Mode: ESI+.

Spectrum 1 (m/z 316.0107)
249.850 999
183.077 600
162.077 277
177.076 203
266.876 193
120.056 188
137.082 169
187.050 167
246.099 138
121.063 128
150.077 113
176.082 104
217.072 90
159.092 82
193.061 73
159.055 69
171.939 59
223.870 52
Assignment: Unknown. Observed at 3.2 min.

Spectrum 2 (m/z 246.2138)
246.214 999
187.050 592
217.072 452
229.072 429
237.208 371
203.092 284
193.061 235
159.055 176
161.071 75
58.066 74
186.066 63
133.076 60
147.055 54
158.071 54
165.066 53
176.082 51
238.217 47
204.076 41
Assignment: Unassigned. Observed at 3.2 min.

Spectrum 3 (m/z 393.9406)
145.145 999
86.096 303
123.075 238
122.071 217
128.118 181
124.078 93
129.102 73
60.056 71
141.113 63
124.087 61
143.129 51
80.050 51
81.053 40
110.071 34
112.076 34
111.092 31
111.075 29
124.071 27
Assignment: By mass alone: 145.145 C6H17N4+, 143.129 C6H15N4+, 141.113 C6H13N4+, 129.102 C6H13N2O+, 128.118 C6H14N3+, 124.087 C6H10N3+, 122.071 C6H8N3+, 86.096 C5H12N+, 80.050 C5H6N+. Observed at 3.2 min.

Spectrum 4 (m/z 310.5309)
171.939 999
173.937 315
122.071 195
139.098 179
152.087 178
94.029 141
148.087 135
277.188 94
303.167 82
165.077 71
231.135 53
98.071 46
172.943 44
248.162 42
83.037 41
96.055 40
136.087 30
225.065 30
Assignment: By mass alone: 94.029 C5H4NO+. Observed at 3.2 min.

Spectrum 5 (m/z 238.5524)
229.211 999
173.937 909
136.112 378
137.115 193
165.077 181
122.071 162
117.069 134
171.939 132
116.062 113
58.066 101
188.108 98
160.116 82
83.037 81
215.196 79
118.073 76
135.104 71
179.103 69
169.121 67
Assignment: Not annotated. Observed at 3.2 min.

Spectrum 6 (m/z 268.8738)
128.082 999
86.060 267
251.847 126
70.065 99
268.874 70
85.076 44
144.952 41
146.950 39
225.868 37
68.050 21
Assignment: Neutral losses: NH3 to 251.847. Observed at 3.3 min.

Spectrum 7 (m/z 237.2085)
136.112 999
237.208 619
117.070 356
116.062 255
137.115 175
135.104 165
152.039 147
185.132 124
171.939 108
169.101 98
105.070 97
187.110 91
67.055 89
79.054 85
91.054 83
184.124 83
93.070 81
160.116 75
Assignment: By mass alone: 136.112 C9H14N+. Observed at 3.3 min.

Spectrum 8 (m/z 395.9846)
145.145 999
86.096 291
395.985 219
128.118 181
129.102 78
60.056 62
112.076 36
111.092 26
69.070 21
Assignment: Best ion formula, uncertain: C11H18Br2N5O+. The selected precursor is its M+2 isotope peak. (p = 0.53). Observed at 3.3 min.

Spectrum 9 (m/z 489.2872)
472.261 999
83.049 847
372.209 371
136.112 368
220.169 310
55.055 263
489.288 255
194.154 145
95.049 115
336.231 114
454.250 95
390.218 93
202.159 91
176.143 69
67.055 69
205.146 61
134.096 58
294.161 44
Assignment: Candidate ion formulas, none certain: C28H42ClN2O3+ (100% of fragment height); C29H37N4O3+ (100% of fragment height). Neutral losses: NH3 to 472.261. By mass alone: 136.112 C9H14N+, 134.096 C9H12N+, 95.049 C6H7O+, 83.049 C5H7O+, 67.055 C5H7+, 55.055 C4H7+. Observed at 3.3 min.

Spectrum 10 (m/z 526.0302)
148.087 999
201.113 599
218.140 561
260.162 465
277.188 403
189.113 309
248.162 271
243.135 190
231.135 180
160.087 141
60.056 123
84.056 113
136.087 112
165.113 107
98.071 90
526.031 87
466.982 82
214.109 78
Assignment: By mass alone: 165.113 C8H13N4+, 160.087 C9H10N3+, 148.087 C8H10N3+, 136.087 C7H10N3+, 98.071 C4H8N3+, 84.056 C3H6N3+. Observed at 3.3 min.

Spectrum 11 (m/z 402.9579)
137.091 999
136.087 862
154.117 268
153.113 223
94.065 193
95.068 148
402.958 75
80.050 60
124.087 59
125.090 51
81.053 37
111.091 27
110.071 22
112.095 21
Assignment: By mass alone: 153.113 C7H13N4+, 136.087 C7H10N3+, 124.087 C6H10N3+, 94.065 C6H8N+, 80.050 C5H6N+. Observed at 3.3 min.

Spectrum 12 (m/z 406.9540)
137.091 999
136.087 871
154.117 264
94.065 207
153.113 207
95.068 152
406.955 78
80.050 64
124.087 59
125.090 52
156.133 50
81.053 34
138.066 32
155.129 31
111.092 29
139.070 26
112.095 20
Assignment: By mass alone: 153.113 C7H13N4+, 136.087 C7H10N3+, 124.087 C6H10N3+, 94.065 C6H8N+, 80.050 C5H6N+. Observed at 3.3 min.

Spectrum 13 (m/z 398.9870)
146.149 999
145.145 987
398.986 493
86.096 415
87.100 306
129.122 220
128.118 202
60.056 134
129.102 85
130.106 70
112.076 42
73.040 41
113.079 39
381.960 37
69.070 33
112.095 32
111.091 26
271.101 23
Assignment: By mass alone: 145.145 C6H17N4+, 129.102 C6H13N2O+, 128.118 C6H14N3+, 86.096 C5H12N+. Observed at 3.3 min.

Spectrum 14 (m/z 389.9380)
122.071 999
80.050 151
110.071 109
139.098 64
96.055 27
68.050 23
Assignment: By mass alone: 139.098 C6H11N4+, 122.071 C6H8N3+, 110.071 C5H8N3+, 80.050 C5H6N+. Observed at 3.3 min.

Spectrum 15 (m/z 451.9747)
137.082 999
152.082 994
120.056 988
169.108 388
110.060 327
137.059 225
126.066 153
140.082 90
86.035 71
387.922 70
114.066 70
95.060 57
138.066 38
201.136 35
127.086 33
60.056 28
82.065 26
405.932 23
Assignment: By mass alone: 169.108 C7H13N4O+, 152.082 C7H10N3O+, 140.082 C6H10N3O+, 137.082 C6H9N4+, 126.066 C5H8N3O+, 120.056 C6H6N3+, 114.066 C4H8N3O+, 110.060 C6H8NO+, 95.060 C5H7N2+. Observed at 3.3 min.

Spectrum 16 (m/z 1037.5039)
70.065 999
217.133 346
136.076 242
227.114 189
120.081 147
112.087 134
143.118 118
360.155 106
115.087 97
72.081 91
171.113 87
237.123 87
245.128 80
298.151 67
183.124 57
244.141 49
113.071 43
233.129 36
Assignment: Best ion formula, uncertain: C48H69N12O14+. (p = 0.71). Observed at 3.4 min.
Fragment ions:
  70.065 C4H8N+
  72.081 C4H10N+
  112.087 C5H10N3+
  113.071 C5H9N2O+
  115.087 C5H11N2O+
  120.081 C8H10N+
  136.076 C8H10NO+
  143.118 C7H15N2O+
  171.113 C8H15N2O2+
  183.124 C8H15N4O+
  217.133 C13H17N2O+
  227.114 C9H15N4O3+
  237.123 C12H17N2O3+
  244.141 C9H18N5O3+
  245.128 C14H17N2O2+
  298.151 C12H20N5O4+
  360.155 C18H22N3O5+

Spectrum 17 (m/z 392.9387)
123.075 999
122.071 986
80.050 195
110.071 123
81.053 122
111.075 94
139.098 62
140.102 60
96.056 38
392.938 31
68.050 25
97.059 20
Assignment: By mass alone: 139.098 C6H11N4+, 122.071 C6H8N3+, 110.071 C5H8N3+, 80.050 C5H6N+. Observed at 3.4 min.

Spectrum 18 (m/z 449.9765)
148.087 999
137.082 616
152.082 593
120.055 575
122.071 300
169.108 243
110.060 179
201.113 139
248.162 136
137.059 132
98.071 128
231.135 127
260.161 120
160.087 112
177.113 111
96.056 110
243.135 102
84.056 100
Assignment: By mass alone: 169.108 C7H13N4O+, 160.087 C9H10N3+, 152.082 C7H10N3O+, 148.087 C8H10N3+, 137.082 C6H9N4+, 122.071 C6H8N3+, 120.055 C6H6N3+, 110.060 C6H8NO+, 98.071 C4H8N3+, 96.056 C4H6N3+, 84.056 C3H6N3+. Observed at 3.4 min.

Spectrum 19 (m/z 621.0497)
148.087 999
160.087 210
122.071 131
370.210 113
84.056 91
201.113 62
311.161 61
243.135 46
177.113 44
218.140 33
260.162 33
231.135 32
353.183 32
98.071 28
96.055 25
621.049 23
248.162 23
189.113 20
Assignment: Best ion formula, uncertain: C22H25Br2N10O2+. The selected precursor is its M+2 isotope peak. (p = 0.59). Observed at 3.4 min.

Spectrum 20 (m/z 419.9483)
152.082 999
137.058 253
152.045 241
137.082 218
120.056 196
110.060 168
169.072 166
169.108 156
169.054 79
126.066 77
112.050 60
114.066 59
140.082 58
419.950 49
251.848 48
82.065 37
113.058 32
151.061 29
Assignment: By mass alone: 169.108 C7H13N4O+, 169.072 C6H9N4O2+, 152.082 C7H10N3O+, 152.045 C6H6N3O2+, 140.082 C6H10N3O+, 137.082 C6H9N4+, 126.066 C5H8N3O+, 120.056 C6H6N3+, 114.066 C4H8N3O+, 112.050 C4H6N3O+, 110.060 C6H8NO+. Observed at 3.4 min.

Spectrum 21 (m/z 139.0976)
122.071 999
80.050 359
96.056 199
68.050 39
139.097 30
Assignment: Ion C6H11N4+, likely [M+H]+ of C6H10N4; structure open. (p = 0.85). Observed at 3.4 min.
Fragment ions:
  80.050 C5H6N+ (CH5N3 lost)
  96.056 C4H6N3+ (C2H5N lost)
  122.071 C6H8N3+ (NH3 lost)
  139.097 C6H11N4+ (precursor)

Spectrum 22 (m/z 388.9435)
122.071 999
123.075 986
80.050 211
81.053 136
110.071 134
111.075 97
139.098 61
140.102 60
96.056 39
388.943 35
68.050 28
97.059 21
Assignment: Best ion formula, uncertain: C11H12Br2N5O+. The selected precursor is its M+1 isotope peak. (p = 0.53). Observed at 3.4 min.

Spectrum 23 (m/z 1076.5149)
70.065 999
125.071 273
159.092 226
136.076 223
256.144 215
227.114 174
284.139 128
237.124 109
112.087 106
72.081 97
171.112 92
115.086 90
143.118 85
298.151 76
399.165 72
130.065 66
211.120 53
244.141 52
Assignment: By mass alone: 171.112 C8H15N2O2+, 159.092 C10H11N2+, 143.118 C7H15N2O+, 136.076 C8H10NO+, 130.065 C9H8N+, 125.071 C6H9N2O+, 115.086 C5H11N2O+, 112.087 C5H10N3+, 72.081 C4H10N+, 70.065 C4H8N+. Observed at 3.4 min.

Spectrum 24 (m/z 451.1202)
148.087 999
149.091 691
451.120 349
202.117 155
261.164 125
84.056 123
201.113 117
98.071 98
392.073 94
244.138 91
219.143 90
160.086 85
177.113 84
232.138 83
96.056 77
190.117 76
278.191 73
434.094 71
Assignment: By mass alone: 148.087 C8H10N3+, 98.071 C4H8N3+, 96.056 C4H6N3+, 84.056 C3H6N3+. Observed at 3.4 min.

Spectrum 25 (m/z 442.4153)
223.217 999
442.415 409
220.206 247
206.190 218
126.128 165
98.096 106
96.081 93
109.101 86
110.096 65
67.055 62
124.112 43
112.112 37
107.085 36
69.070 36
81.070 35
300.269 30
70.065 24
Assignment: Candidate ion formulas, none certain: C29H52N3+ (100% of fragment height). Under C29H52N3+: main product ions: 223.217 C14H27N2+, 220.206 C15H26N+, 206.190 C14H24N+, 126.128 C8H16N+, 124.112 C8H14N+, 110.096 C7H12N+, 109.101 C8H13+, 98.096 C6H12N+, 96.081 C6H10N+, 67.055 C5H7+. Observed at 3.4 min.

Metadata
Source given for the study: environmental samples
Instrument: Q Exactive
Preparation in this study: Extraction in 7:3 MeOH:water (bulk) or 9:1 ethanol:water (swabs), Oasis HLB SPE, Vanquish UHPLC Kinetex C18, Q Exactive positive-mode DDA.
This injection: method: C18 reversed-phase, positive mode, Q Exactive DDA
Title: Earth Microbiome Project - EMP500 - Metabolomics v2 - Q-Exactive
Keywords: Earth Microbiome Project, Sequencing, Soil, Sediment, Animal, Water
